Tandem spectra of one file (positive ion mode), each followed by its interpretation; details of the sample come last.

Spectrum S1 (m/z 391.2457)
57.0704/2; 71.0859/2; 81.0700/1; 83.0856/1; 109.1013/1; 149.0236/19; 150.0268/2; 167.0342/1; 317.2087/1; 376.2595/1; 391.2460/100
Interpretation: C21H36NaO5+; most likely C21H36O5 as [M+Na]+. No structure assigned. A better scan would help confirm this. Confidence 0.88. Retention 5.0 min.
Peak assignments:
  57.0704: C4H9+
  71.0859: C5H11+
  149.0236: C8H5O3+
  167.0342: C8H7O4+
  317.2087: C18H30NaO3+ (C3H6O2 lost)
  391.2460: C21H36NaO5+ (precursor)

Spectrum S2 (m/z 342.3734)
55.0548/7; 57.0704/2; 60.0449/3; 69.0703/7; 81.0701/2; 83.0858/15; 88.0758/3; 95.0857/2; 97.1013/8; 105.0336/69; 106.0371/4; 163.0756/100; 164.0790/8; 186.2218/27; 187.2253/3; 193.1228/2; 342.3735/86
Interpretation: C22H48NO+; most likely C22H48NO as [M]+. No structure assigned. Retention 5.0 min.

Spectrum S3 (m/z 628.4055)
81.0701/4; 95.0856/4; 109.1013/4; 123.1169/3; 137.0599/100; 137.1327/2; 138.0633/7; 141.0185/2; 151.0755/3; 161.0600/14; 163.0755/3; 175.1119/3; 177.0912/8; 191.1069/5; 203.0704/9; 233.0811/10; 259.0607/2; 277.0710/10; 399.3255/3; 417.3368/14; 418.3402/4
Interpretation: Ion formula probably C33H58NO10+. Confidence 0.69. Retention 4.9 min.
Peak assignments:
  137.0599: C8H9O2+
  161.0600: C10H9O2+
  177.0912: C11H13O2+
  191.1069: C12H15O2+
  203.0704: C12H11O3+
  233.0811: C13H13O4+
  277.0710: C14H13O6+
  417.3368: C27H45O3+

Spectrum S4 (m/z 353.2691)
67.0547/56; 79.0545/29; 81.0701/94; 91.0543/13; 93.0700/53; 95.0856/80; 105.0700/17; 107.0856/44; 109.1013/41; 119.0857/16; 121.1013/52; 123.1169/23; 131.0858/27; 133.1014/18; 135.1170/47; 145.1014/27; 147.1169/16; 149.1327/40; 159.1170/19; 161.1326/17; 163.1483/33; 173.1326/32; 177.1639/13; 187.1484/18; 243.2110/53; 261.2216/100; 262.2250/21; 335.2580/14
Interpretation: Tentatively the lipid MG 18:3 (C21H36O4, [M+H]+). Confidence 0.57. Retention 4.9 min.
Peak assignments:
  67.0547: C5H7+
  79.0545: C6H7+
  81.0701: C6H9+
  91.0543: C7H7+
  93.0700: C7H9+
  95.0856: C7H11+
  105.0700: C8H9+
  107.0856: C8H11+
  109.1013: C8H13+
  119.0857: C9H11+
  121.1013: C9H13+
  123.1169: C9H15+
  131.0858: C10H11+
  133.1014: C10H13+
  135.1170: C10H15+
  145.1014: C11H13+
  147.1169: C11H15+
  149.1327: C11H17+
  159.1170: C12H15+
  161.1326: C12H17+
  163.1483: C12H19+
  173.1326: C13H17+
  177.1639: C13H21+
  187.1484: C14H19+
  243.2110: C18H27+
  261.2216: C18H29O+ (C3H8O3 lost)
  335.2580: C21H35O3+ (H2O lost)

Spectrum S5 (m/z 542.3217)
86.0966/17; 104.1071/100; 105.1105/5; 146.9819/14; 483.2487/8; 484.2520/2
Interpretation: C26H50NNaO7P+; most likely C26H50NO7P as [M+Na]+. No structure assigned. Class: Glycerophospholipids. Confidence 0.97. Retention 4.9 min.
Peak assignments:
  86.0966: C5H12N+
  104.1071: C5H14NO+
  146.9819: C2H5NaO4P+
  483.2487: C23H41NaO7P+ (C3H9N lost)

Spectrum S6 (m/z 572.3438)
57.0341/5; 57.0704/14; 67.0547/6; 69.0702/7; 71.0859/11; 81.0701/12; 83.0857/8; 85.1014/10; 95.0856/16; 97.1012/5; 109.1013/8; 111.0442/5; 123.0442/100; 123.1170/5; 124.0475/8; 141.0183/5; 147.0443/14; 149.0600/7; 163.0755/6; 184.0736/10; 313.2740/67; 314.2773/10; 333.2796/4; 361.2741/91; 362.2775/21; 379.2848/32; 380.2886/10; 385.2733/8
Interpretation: C29H50NO10+; most likely C29H46O10 as [M+NH4]+. No structure assigned. Confidence 0.89. Retention 4.9 min.
Peak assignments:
  57.0341: C3H5O+
  57.0704: C4H9+
  67.0547: C5H7+
  69.0702: C5H9+
  71.0859: C5H11+
  81.0701: C6H9+
  83.0857: C6H11+
  85.1014: C6H13+
  95.0856: C7H11+
  97.1012: C7H13+
  109.1013: C8H13+
  111.0442: C6H7O2+
  123.0442: C7H7O2+
  123.1170: C9H15+
  141.0183: C6H5O4+
  147.0443: C9H7O2+
  149.0600: C9H9O2+
  163.0755: C10H11O2+
  184.0736: C9H12O4+•
  313.2740: C19H37O3+
  333.2796: C22H37O2+
  361.2741: C23H37O3+
  379.2848: C23H39O4+

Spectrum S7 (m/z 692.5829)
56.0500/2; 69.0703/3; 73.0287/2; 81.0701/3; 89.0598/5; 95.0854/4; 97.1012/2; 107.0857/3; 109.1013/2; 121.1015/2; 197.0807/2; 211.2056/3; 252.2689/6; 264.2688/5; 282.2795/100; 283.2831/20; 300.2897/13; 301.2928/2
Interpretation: Ion formula probably C42H78NO6+. A better scan would help confirm this. Confidence 0.77. Retention 4.8 min.
Peak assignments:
  252.2689: C17H34N+
  264.2688: C18H34N+
  282.2795: C18H36NO+
  300.2897: C18H38NO2+

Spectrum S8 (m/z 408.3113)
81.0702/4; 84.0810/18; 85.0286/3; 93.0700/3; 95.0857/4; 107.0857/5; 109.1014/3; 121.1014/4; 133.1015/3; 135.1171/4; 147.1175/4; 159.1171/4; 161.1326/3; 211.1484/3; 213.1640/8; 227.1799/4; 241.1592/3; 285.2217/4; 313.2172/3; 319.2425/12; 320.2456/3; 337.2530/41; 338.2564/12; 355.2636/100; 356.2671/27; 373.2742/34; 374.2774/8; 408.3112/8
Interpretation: Tentatively 7alpha-hydroxy-3-oxo-5beta-cholan-24-oate, CC(CCC(=O)O)C1CCC2C3C(O)CC4CC(=O)CCC4(C)C3CCC12C or a related isomer (C24H38O4, [M+NH4]+). Confidence 0.67. Retention 4.8 min.
Peak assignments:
  81.0702: C6H9+
  107.0857: C8H11+
  121.1014: C9H13+
  135.1171: C10H15+
  147.1175: C11H15+
  159.1171: C12H15+
  213.1640: C16H21+
  319.2425: C24H31+ (H11NO4 lost)
  337.2530: C24H33O+ (H9NO3 lost)
  355.2636: C24H35O2+ (2 H2O + NH3 lost)
  373.2742: C24H37O3+ (H2O + NH3 lost)
  408.3112: C24H42NO4+ (precursor)
Possible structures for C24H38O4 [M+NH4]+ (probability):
  41% 7alpha-hydroxy-3-oxo-5beta-cholan-24-oate, CC(CCC(=O)O)C1CCC2C3C(O)CC4CC(=O)CCC4(C)C3CCC12C
  24% 12alpha-hydroxy-3-oxo-5beta-cholan-24-oate, CC(CCC(=O)O)C1CCC2C3CCC4CC(=O)CCC4(C)C3CC(O)C12C
  6% 3beta-Hydroxy-11-oxo-5beta-cholan-24-oic Acid, CC(CCC(=O)O)C1CCC2C3CCC4CC(O)CCC4(C)C3C(=O)CC12C
  5% CC(CCC(=O)O)C1CCC2C3CC(=O)C4CC(O)CCC4(C)C3CCC12C
  24% other

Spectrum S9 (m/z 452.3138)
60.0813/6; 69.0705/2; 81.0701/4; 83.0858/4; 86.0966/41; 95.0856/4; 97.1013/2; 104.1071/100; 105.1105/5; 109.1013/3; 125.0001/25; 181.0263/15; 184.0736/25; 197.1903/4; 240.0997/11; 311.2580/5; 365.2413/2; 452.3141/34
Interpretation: C22H47NO6P+; most likely C22H46NO6P as [M+H]+. No structure assigned. Confidence 0.97. Retention 4.8 min.
Peak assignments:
  60.0813: C3H10N+
  81.0701: C6H9+
  86.0966: C5H12N+
  104.1071: C5H14NO+
  125.0001: C2H6O4P+
  181.0263: C5H10O5P+
  184.0736: C5H15NO4P+
  197.1903: C13H25O+
  240.0997: C8H19NO5P+
  311.2580: C19H35O3+
  452.3141: C22H47NO6P+ (precursor)

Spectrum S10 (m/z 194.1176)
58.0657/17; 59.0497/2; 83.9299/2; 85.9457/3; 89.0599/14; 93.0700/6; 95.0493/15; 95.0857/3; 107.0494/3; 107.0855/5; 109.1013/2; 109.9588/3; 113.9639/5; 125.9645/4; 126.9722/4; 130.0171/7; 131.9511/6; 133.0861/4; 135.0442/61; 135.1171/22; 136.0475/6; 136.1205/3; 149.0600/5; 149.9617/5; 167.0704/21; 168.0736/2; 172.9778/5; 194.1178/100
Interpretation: Ion formula probably C11H16NO2+. Confidence 0.57. Retention 4.8 min.
Peak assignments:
  58.0657: C3H8N+
  93.0700: C7H9+
  95.0493: C6H7O+ (C5H9NO lost)
  95.0857: C7H11+ (C4H5NO2 lost)
  107.0494: C7H7O+ (C4H9NO lost)
  107.0855: C8H11+ (C3H5NO2 lost)
  135.0442: C8H7O2+ (C3H9N lost)
  135.1171: C10H15+ (CHNO2 lost)
  149.0600: C9H9O2+ (C2H7N lost)
  194.1178: C11H16NO2+ (precursor)

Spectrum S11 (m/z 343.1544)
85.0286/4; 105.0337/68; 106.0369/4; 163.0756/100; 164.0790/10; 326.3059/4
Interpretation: Tentatively Di(propylene glycol) dibenzoate, CC(COCC(C)OC(=O)c1ccccc1)OC(=O)c1ccccc1 (C20H22O5, [M+H]+). Confidence 0.61. Retention 4.7 min.
Peak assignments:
  105.0337: C7H5O+
  163.0756: C10H11O2+
Possible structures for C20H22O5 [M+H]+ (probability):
  61% Di(propylene glycol) dibenzoate, CC(COCC(C)OC(=O)c1ccccc1)OC(=O)c1ccccc1
  11% 2-(2-benzoyloxypropoxy)propyl benzoate, CC(COC(=O)c1ccccc1)OCC(C)OC(=O)c1ccccc1
  10% 3-(3-benzoyloxypropoxy)propyl benzoate, O=C(OCCCOCCCOC(=O)c1ccccc1)c1ccccc1
  9% 2-(1-benzoyloxypropan-2-yloxy)propyl benzoate, CC(COC(=O)c1ccccc1)OC(C)COC(=O)c1ccccc1
  9% other

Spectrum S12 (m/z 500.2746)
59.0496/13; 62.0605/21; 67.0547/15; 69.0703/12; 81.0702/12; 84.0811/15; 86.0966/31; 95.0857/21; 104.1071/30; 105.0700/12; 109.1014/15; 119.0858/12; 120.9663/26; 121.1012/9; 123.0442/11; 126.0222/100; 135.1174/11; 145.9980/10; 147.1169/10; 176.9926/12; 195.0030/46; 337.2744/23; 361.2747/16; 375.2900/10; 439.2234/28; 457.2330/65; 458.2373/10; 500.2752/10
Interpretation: Probably LPE 18:2, C23H44NO7P, as [M+Na]+. A better scan would help confirm this. Confidence 0.87. Retention 4.9 min.
Peak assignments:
  59.0496: C3H7O+
  62.0605: C2H8NO+
  67.0547: C5H7+
  69.0703: C5H9+
  81.0702: C6H9+
  84.0811: C5H10N+
  86.0966: C5H12N+
  95.0857: C7H11+
  104.1071: C5H14NO+
  105.0700: C8H9+
  109.1014: C8H13+
  119.0858: C9H11+
  121.1012: C9H13+
  123.0442: C7H7O2+
  135.1174: C10H15+
  145.9980: C2H6NNaO3P+
  147.1169: C11H15+
  176.9926: C3H7NaO5P+
  195.0030: C3H9NaO6P+
  337.2744: C21H37O3+
  439.2234: C21H37NaO6P+ (C2H7NO lost)
  457.2330: C21H39NaO7P+ (C2H5N lost)
  500.2752: C23H44NNaO7P+ (precursor)

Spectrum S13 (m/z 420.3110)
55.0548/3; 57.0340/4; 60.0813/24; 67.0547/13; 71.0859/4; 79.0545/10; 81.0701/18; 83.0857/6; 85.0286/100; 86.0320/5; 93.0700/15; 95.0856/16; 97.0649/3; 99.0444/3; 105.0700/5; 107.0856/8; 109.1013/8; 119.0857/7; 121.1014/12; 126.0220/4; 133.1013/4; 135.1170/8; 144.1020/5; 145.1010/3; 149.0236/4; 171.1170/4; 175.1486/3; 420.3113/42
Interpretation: Composition C25H42NO4+; not identified further. Class: Fatty Acyls. Confidence 1.00. Retention 4.8 min.
Peak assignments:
  57.0340: C3H5O+
  60.0813: C3H10N+
  67.0547: C5H7+
  79.0545: C6H7+
  81.0701: C6H9+
  83.0857: C6H11+
  85.0286: C4H5O2+
  93.0700: C7H9+
  95.0856: C7H11+
  105.0700: C8H9+
  107.0856: C8H11+
  109.1013: C8H13+
  119.0857: C9H11+
  121.1014: C9H13+
  135.1170: C10H15+
  144.1020: C7H14NO2+
  149.0236: C8H5O3+
  171.1170: C13H15+
  420.3113: C25H42NO4+ (precursor)

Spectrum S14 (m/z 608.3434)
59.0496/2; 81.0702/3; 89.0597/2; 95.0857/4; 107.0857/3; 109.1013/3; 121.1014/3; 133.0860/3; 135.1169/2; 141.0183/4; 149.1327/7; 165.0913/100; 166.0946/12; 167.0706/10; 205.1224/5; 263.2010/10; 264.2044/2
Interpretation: Small ions: 167.0706 C9H11O3+, 165.0913 C10H13O2+, 149.1327 C11H17+. Retention 4.7 min.

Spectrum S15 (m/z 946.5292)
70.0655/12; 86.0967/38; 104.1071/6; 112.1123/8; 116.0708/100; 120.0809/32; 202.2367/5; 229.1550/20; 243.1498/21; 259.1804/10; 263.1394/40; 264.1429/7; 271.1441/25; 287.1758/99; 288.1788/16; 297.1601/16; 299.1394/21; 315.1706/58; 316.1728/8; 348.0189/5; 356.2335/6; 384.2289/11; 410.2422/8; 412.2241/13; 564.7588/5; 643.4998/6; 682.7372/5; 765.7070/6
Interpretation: Small ions: 120.0809 C8H10N+, 116.0708 C5H10NO2+, 112.1123 C7H14N+, 104.1071 C5H14NO+, 86.0967 C5H12N+, 70.0655 C4H8N+. Possible markers: 120.0809 (phenylalanine immonium), 86.0967 (leucine or isoleucine immonium). Retention 4.8 min.

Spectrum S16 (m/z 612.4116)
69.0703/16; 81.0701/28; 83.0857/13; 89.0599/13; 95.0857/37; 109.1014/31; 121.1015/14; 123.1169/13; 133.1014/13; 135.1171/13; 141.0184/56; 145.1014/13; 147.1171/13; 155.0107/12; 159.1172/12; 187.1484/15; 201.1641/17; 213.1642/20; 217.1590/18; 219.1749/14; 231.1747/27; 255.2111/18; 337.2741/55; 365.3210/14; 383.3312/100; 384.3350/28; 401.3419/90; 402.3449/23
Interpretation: C33H58NO9+; most likely C33H54O9 as [M+NH4]+. No structure assigned. Confidence 0.88. Retention 4.8 min.
Peak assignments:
  69.0703: C5H9+
  81.0701: C6H9+
  83.0857: C6H11+
  95.0857: C7H11+
  109.1014: C8H13+
  121.1015: C9H13+
  123.1169: C9H15+
  133.1014: C10H13+
  135.1171: C10H15+
  141.0184: C6H5O4+
  145.1014: C11H13+
  147.1171: C11H15+
  159.1172: C12H15+
  187.1484: C14H19+
  201.1641: C15H21+
  213.1642: C16H21+
  217.1590: C15H21O+
  219.1749: C15H23O+
  231.1747: C16H23O+
  255.2111: C19H27+
  337.2741: C21H37O3+
  383.3312: C27H43O+
  401.3419: C27H45O2+

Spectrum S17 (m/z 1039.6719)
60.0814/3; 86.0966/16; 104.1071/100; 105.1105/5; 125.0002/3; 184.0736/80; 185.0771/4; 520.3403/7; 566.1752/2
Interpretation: Ion formula probably C52H101N2O14P2+. Confidence 0.84. Retention 4.9 min.
Peak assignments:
  86.0966: C5H12N+
  104.1071: C5H14NO+
  184.0736: C5H15NO4P+

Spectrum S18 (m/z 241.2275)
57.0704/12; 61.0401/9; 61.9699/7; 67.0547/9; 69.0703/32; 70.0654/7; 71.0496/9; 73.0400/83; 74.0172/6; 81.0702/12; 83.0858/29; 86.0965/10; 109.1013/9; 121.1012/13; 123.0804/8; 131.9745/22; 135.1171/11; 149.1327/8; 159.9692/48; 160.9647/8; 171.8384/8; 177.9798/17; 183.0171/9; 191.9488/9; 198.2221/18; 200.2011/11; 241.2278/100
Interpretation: Ion formula probably C14H29N2O+. Confidence 0.82. Retention 5.0 min.
Peak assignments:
  57.0704: C4H9+
  67.0547: C5H7+
  69.0703: C5H9+
  70.0654: C4H8N+
  71.0496: C4H7O+
  73.0400: C2H5N2O+
  81.0702: C6H9+
  83.0858: C6H11+
  86.0965: C5H12N+
  109.1013: C8H13+
  121.1012: C9H13+
  123.0804: C8H11O+
  149.1327: C11H17+ (C3H12N2O lost)
  198.2221: C13H28N+ (HNCO lost)
  200.2011: C12H26NO+ (C2H3N lost)
  241.2278: C14H29N2O+ (precursor)

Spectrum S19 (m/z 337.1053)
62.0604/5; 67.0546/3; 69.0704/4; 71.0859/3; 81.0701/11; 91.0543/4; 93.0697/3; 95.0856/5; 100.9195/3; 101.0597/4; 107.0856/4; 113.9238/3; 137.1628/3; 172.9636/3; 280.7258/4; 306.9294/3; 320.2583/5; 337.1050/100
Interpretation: Ion formula probably C18H18NaO5+. A better scan would help confirm this. Confidence 0.76. Retention 4.9 min.
Peak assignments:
  67.0546: C5H7+
  69.0704: C5H9+
  71.0859: C5H11+
  81.0701: C6H9+
  91.0543: C7H7+
  93.0697: C7H9+
  95.0856: C7H11+
  101.0597: C5H9O2+
  107.0856: C8H11+
  337.1050: C18H18NaO5+ (precursor)

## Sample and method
Organism or sample type: Mus musculus
MS platform: Q Exactive
This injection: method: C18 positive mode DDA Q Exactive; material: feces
Project: Maternal Infant Mouse Antibiotics
Keywords: antibiotics, milk
MassIVE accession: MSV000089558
